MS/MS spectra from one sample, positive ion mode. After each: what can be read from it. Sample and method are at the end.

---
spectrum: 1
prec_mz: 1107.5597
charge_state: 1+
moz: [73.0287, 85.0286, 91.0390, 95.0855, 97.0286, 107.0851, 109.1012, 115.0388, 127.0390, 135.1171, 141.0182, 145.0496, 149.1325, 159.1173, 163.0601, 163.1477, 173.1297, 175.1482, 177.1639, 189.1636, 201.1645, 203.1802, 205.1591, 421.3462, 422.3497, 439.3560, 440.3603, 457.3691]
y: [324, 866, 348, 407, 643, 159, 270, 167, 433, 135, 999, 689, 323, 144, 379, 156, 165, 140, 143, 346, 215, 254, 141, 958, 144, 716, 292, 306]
label: ["C3H5O2+", "C4H5O2+", "C3H7O3+", "C7H11+", "C5H5O2+", "C8H11+", "C8H13+", "C5H7O3+", "C6H7O3+", "C10H15+", "C6H5O4+", "C6H9O4+", "C11H17+", "C12H15+", "C6H11O5+", "C12H19+", null, "C13H19+", "C13H21+", "C14H21+", "C15H21+", "C15H23+", "C14H21O+", "C30H45O+", null, "C30H47O2+", null, "C30H49O3+"]
[M+H]+ of C53H86O24; a weak lead is CC1(C)CC2C3=CCC4C5(C)CCC(OC6OC(C(=O)O)C(O)C(O)C6OC6OC(CO)C(O)C(O)C6OC6OC(CO)C(O)C(O)C6O)C(C)(CO)C5CCC4(C)C3(C)CCC2(C)C(OC2OCC(O)C(O)C2O)C1O or something close to it. RT 183 s.
Ranked candidates for C53H86O24 [M+H]+: 30% Soyasaponin A2, CC1(C)CC2C3=CCC4C5(C)CCC(OC6OC(C(=O)O)C(O)C(O)C6OC6OC(CO)C(O)C(O)C6O)C(C)(CO)C5CCC4(C)C3(C)CCC2(C)C(OC2OCC(O)C(OC3OC(CO)C(O)C(O)C3O)C2O)C1O; 12% CC1(C)CC2C3=CCC4C5(C)CCC(OC6OC(C(=O)O)C(O)C(O)C6OC6OC(CO)C(O)C(O)C6O)C(C)(CO)C5CCC4(C)C3(C)CCC2(C)C(OC2OCC(O)C(O)C2OC2OC(CO)C(O)C(O)C2O)C1O; 6% CC1(C)CC2C3=CCC4C5(C)CCC(OC6OC(C(=O)O)C(O)C(O)C6OC6OC(CO)C(O)C(O)C6OC6OC(CO)C(O)C(O)C6O)C(C)(CO)C5CCC4(C)C3(C)CCC2(C)C(OC2OCC(O)C(O)C2O)C1O; 6% CC1(C)CC(O)C2(CO)C(O)CC3(C)C(=CCC4C5(C)CCC(OC6OC(C(=O)O)C(O)C(OC7OCC(O)C(O)C7OC7OC(CO)C(O)C(O)C7O)C6OC6OC(CO)C(O)C(O)C6O)C(C)(C)C5CCC43C)C2C1; 46% not listed

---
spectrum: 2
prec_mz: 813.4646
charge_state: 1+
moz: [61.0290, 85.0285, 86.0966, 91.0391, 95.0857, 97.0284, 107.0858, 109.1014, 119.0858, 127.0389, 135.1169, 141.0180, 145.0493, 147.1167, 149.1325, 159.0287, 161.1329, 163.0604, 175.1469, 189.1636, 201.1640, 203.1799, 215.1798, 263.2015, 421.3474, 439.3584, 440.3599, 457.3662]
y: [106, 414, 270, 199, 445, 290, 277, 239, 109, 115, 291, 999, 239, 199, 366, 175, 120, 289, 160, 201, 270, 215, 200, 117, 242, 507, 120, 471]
Fragments with one fitting formula: 161.1329 C12H17+, 149.1325 C11H17+, 147.1167 C11H15+, 135.1169 C10H15+, 119.0858 C9H11+, 109.1014 C8H13+, 107.0858 C8H11+, 95.0857 C7H11+, 91.0391 C3H7O3+, 86.0966 C5H12N+, 85.0285 C4H5O2+, 61.0290 C2H5O2+. Often a marker: 86.0966 (leucine or isoleucine immonium); isomers are possible. No formula scored well. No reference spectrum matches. RT 205 s.

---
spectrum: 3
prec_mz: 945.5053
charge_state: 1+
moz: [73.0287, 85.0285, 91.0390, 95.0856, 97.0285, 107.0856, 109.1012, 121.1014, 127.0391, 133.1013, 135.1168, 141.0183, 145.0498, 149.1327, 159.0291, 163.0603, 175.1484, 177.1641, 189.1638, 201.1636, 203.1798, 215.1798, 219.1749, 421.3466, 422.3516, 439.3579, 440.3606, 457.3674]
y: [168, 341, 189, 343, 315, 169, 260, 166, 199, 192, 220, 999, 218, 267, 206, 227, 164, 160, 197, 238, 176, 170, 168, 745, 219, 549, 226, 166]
label: ["C3H5O2+", "C4H5O2+", "C3H7O3+", "C7H11+", "C5H5O2+", "C8H11+", "C8H13+", "C9H13+", "C6H7O3+", "C10H13+", "C10H15+", "C6H5O4+", "C6H9O4+", "C11H17+", "C6H7O5+", "C6H11O5+", "C13H19+", "C13H21+", "C14H21+", "C15H21+", "C15H23+", "C16H23+", "C15H23O+", "C30H45O+", null, "C30H47O2+", null, "C30H49O3+"]
C47H77O19+; most likely C47H76O19 as [M+H]+. No structure assigned. RT 206 s.
Ranked candidates for C47H76O19 [M+H]+: 15% Kudzusaponin SA2, CC1(C)CC2C3=CCC4C5(C)CCC(OC6OC(C(=O)O)C(O)C(O)C6OC6OC(CO)C(O)C(O)C6O)C(C)(CO)C5CCC4(C)C3(C)CCC2(C)C(OC2OCC(O)C(O)C2O)C1O; 85% not listed

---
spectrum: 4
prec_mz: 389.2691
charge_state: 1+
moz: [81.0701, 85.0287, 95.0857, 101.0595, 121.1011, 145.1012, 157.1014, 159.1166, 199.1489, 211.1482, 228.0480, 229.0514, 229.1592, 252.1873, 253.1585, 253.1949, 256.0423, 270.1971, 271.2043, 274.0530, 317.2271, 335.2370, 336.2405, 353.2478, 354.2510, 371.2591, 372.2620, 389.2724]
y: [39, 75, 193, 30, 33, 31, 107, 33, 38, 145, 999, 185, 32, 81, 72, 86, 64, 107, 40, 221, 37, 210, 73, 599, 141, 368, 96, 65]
label: [null, "C4H5O2+", "C7H11+", null, null, null, "C12H13+", null, null, "C16H19+", null, null, null, null, null, "C19H25+", null, "C19H26O+•", "C19H27O+", null, null, "C24H31O+ (loss of 3 H2O)", null, "C24H33O2+ (loss of 2 H2O)", null, "C24H35O3+ (loss of H2O)", null, "precursor"]
Ion formula probably C24H37O4+. Class: Steroids and steroid derivatives. RT 210 s.

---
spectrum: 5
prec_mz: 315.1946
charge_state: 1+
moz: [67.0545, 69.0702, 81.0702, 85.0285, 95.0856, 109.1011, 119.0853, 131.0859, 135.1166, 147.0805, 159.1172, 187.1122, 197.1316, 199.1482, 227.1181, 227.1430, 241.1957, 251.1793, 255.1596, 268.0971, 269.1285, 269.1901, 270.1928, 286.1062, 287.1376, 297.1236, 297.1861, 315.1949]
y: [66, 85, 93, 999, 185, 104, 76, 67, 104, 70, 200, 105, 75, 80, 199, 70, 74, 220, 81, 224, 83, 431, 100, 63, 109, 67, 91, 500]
label: ["C5H7+", "C5H9+", "C6H9+", "C4H5O2+", "C7H11+", "C8H13+", "C9H11+", "C10H11+", "C10H15+", "C10H11O+", "C12H15+", "C13H15O+", "C15H17+", "C15H19+", null, "C16H19O+ (loss of C4H8O2)", "C18H25+ (loss of C2H2O3)", "C19H23+ (loss of CH2O2 + H2O)", null, null, null, "C19H25O+ (loss of CH2O2)", null, null, null, null, "C20H25O2+ (loss of H2O)", "precursor"]
C20H27O3+; most likely C20H26O3 as [M+H]+. No structure assigned. RT 221 s.
Ranked candidates for C20H26O3 [M+H]+: 12% CC(C)c1ccc2c(c1)C(=O)CC1C(C)(C(=O)O)CCCC21C; 12% 12-Oxograndiflorenic acid, C=C1CC23CCC4C(C)(C(=O)O)CCCC4(C)C2=CC(=O)C1C3; 12% C=C1CC23CC1CCC2C1(C)CCCC2(C)C(=O)OC(C3=O)C21; 6% CC(C)c1ccc2c(c1)C(=O)CC1C(C)(OC=O)CCCC21C; 58% not listed

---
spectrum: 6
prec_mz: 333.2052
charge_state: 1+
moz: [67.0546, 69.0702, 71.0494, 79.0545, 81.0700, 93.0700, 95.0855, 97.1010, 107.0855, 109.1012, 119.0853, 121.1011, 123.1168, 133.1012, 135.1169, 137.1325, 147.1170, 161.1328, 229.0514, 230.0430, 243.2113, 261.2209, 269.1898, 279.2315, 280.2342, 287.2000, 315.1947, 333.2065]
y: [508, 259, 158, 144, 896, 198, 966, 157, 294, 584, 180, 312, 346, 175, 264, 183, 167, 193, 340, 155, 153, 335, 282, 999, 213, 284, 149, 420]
label: ["C5H7+", "C5H9+", "C4H7O+", "C6H7+", "C6H9+", "C7H9+", "C7H11+", "C7H13+", "C8H11+", "C8H13+", "C9H11+", "C9H13+", "C9H15+", "C10H13+", "C10H15+", "C10H17+", "C11H15+", "C12H17+", null, null, "C18H27+ (loss of C2H2O4)", "C18H29O+ (loss of C2O3)", "C19H25O+ (loss of CH2O2 + H2O)", null, null, "C19H27O2+ (loss of CH2O2)", "C20H27O3+ (loss of H2O)", "precursor"]
C20H29O4+; most likely C20H28O4 as [M+H]+. No structure assigned. RT 222 s.

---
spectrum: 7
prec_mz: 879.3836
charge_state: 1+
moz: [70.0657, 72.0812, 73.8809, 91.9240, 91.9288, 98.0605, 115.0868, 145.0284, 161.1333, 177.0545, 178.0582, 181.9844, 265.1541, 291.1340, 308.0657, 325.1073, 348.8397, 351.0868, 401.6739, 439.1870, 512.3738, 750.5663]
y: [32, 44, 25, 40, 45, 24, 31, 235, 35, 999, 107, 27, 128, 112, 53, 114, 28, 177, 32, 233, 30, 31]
label: [null, "C4H10N+", null, null, null, null, null, "C9H5O2+", null, "C10H9O3+", null, null, "C14H21N2O3+", "C15H19N2O4+", "C16H10N3O4+", null, null, null, null, "C24H27N2O6+", null, null]
C48H55N4O12+; most likely C48H54N4O12 as [M+H]+. No structure assigned. RT 229 s.

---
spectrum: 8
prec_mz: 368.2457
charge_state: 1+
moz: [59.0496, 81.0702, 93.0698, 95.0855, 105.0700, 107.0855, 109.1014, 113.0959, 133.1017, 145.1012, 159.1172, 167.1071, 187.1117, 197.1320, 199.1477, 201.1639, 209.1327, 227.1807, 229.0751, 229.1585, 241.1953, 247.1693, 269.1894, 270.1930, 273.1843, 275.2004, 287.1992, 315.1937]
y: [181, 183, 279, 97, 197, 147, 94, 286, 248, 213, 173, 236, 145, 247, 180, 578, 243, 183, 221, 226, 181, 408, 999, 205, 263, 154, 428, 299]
label: ["C3H7O+", "C6H9+", "C7H9+", "C7H11+", "C8H9+", "C8H11+", "C8H13+", "C7H13O+", "C10H13+", "C11H13+", "C12H15+", "C10H15O2+", "C13H15O+", "C15H17+", "C15H19+", "C15H21+", null, "C17H23+", null, null, "C18H25+", "C16H23O2+", "C19H25O+ (loss of CH9NO4)", null, "C18H25O2+ (loss of C2H9NO3)", "C18H27O2+ (loss of C2H7NO3)", "C19H27O2+ (loss of CH7NO3)", "C20H27O3+ (loss of 2 H2O + NH3)"]
Ion formula probably C20H34NO5+. A better scan would help confirm this. RT 230 s.

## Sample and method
Sample origin: Mus musculus
Instrument: Q Exactive
Preparation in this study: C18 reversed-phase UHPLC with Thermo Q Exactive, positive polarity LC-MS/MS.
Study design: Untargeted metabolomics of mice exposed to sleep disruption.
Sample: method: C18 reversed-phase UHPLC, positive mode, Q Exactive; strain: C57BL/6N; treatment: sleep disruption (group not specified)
Study: ONR MouseStudy
MassIVE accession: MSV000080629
